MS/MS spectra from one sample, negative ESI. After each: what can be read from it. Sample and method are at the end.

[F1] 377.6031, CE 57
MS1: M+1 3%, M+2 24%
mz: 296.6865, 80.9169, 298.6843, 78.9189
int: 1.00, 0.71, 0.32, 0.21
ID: Likely inorganic or metal-containing ion. Retention time: 255 s.

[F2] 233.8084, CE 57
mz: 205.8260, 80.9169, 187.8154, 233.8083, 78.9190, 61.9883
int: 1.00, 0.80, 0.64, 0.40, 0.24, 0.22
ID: Likely inorganic or metal-containing ion. Retention time: 256 s.

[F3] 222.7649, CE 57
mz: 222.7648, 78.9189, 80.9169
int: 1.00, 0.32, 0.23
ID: Likely inorganic or metal-containing ion. Retention time: 256 s.

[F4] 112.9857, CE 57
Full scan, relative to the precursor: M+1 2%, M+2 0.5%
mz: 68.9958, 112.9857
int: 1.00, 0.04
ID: Losses from the precursor: CO2 to 68.9958. [M-H]- of C2HF3O2, probably Trifluoroacetic acid, O=C(O)C(F)(F)F. This scan alone may not settle the call. Retention time: 257 s.
Candidates for C2HF3O2 [M-H]-, with the chance of each: Trifluoroacetic acid, O=C(O)C(F)(F)F (0.76); something else (0.24)

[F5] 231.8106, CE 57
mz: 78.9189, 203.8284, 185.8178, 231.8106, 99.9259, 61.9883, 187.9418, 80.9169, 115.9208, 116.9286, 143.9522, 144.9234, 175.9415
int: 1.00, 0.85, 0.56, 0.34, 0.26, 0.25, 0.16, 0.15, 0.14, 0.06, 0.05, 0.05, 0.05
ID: Likely inorganic or metal-containing ion. The spectrum may be mixed. Retention time: 258 s.

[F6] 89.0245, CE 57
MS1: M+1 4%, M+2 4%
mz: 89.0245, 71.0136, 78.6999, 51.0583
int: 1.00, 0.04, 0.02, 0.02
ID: Losses from the precursor: H2O to 71.0136. Likely formula C3H6O3 ([M-H]-, ion C3H5O3-). Retention time: 258 s.

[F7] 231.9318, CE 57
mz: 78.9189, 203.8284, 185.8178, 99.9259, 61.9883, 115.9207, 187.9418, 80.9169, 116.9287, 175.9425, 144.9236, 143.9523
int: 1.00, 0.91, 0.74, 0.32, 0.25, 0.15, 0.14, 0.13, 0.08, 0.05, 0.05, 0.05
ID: Likely inorganic or metal-containing ion. The spectrum may be mixed. Retention time: 258 s.

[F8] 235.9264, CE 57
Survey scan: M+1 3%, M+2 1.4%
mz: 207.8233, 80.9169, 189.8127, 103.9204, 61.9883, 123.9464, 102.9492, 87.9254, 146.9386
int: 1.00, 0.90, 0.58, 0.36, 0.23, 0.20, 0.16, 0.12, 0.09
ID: Likely inorganic or metal-containing ion. Retention time: 258 s.

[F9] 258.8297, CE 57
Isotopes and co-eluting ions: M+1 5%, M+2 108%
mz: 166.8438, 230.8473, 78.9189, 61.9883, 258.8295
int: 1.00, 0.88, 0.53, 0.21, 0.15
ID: Likely inorganic or metal-containing ion. Retention time: 259 s.

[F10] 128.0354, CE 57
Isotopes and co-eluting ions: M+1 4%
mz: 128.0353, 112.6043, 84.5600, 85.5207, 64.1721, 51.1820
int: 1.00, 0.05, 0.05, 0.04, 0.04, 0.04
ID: Ion formula probably C5H6NO3-. This scan alone may not settle the call. Retention time: 260 s.

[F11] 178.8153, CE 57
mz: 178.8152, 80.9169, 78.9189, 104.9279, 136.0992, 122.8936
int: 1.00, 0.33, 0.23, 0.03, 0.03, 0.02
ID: Likely inorganic or metal-containing ion. Retention time: 262 s.

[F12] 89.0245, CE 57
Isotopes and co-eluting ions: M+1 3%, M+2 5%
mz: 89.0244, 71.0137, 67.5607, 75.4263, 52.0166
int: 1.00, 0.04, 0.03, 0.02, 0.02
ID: Losses from the precursor: H2O to 71.0137. Likely formula C3H6O3 ([M-H]-, ion C3H5O3-). Retention time: 263 s.

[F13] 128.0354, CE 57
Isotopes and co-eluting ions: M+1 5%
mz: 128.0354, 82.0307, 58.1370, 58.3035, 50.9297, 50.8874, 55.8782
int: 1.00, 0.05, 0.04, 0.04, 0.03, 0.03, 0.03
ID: Losses from the precursor: CH2O2 to 82.0307. The ion is C5H6NO3-. This scan alone may not settle the call. Retention time: 265 s.

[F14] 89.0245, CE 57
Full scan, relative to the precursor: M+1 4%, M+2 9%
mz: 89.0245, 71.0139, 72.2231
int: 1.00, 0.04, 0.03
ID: Losses from the precursor: H2O to 71.0139. Tentatively Lactic acid, CC(O)C(=O)O (C3H6O3, [M-H]-). This scan alone may not settle the call. Retention time: 268 s.
Candidates for C3H6O3 [M-H]-, with the chance of each: Lactic acid, CC(O)C(=O)O (0.59); Dihydroxyacetone, O=C(CO)CO (0.20); something else (0.21)

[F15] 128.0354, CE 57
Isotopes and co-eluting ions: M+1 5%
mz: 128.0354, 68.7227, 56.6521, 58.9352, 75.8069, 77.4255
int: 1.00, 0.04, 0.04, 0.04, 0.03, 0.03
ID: The ion is C5H6NO3-. This scan alone may not settle the call. Retention time: 270 s.

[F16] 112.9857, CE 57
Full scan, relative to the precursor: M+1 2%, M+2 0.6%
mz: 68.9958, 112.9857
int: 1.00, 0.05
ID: Losses from the precursor: CO2 to 68.9958. [M-H]- of C2HF3O2, probably Trifluoroacetic acid, O=C(O)C(F)(F)F. This scan alone may not settle the call. Retention time: 272 s.
Candidates for C2HF3O2 [M-H]-, with the chance of each: Trifluoroacetic acid, O=C(O)C(F)(F)F (0.76); something else (0.24)

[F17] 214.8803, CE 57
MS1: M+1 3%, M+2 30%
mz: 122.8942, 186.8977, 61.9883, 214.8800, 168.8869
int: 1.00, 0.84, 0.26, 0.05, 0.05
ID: Likely inorganic or metal-containing ion. Retention time: 273 s.

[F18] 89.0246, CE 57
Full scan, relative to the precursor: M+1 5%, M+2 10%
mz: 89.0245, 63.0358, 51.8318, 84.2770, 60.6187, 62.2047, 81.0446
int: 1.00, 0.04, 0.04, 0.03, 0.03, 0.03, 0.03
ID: The ion is C3H5O3-. This scan alone may not settle the call. Retention time: 273 s.

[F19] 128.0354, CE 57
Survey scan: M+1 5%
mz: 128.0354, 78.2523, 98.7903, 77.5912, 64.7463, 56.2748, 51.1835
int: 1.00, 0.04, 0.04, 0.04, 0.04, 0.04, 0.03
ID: Ion formula probably C5H6NO3-. This scan alone may not settle the call. Retention time: 276 s.

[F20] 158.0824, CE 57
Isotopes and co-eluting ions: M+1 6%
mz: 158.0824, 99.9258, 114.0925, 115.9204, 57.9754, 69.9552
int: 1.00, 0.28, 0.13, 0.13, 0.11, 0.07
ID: Losses from the precursor: CO2 to 114.0925. The ion is C7H12NO3-. This scan alone may not settle the call. Retention time: 276 s.

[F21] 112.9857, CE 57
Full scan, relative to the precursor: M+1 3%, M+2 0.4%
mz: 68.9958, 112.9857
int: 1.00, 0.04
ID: Losses from the precursor: CO2 to 68.9958. [M-H]- of C2HF3O2, probably Trifluoroacetic acid, O=C(O)C(F)(F)F. This scan alone may not settle the call. Retention time: 277 s.
Candidates for C2HF3O2 [M-H]-, with the chance of each: Trifluoroacetic acid, O=C(O)C(F)(F)F (0.76); something else (0.24)

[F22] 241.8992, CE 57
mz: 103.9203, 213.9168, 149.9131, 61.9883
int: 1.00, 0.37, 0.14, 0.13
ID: Likely inorganic or metal-containing ion. Retention time: 280 s.

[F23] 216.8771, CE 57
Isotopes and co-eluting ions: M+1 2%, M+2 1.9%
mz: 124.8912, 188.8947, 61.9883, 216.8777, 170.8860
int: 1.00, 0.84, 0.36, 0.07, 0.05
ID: Likely inorganic or metal-containing ion. Retention time: 280 s.

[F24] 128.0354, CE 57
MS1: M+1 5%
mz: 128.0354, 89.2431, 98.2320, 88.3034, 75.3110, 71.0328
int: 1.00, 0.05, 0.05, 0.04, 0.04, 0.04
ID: The ion is C5H6NO3-. This scan alone may not settle the call. Retention time: 281 s.

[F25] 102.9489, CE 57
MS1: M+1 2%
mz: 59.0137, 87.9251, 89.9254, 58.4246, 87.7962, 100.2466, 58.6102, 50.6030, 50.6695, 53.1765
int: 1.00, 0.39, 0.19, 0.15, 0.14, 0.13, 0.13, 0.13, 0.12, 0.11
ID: Likely inorganic or metal-containing ion. This scan alone may not settle the call. Retention time: 281 s.

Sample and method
Study organism: Eggerthella lenta
Instrument: Thermo Q Exactive HF hybrid Orbitrap
Run details: material: Bacterial culture supernatant; sample: HR_2243_TP4i_3; strain: 2243; arg group: HR; chromatography: HILIC; ACQUITY UPLC BEH Amide (150 x 2.1mm,1.7um)
Study: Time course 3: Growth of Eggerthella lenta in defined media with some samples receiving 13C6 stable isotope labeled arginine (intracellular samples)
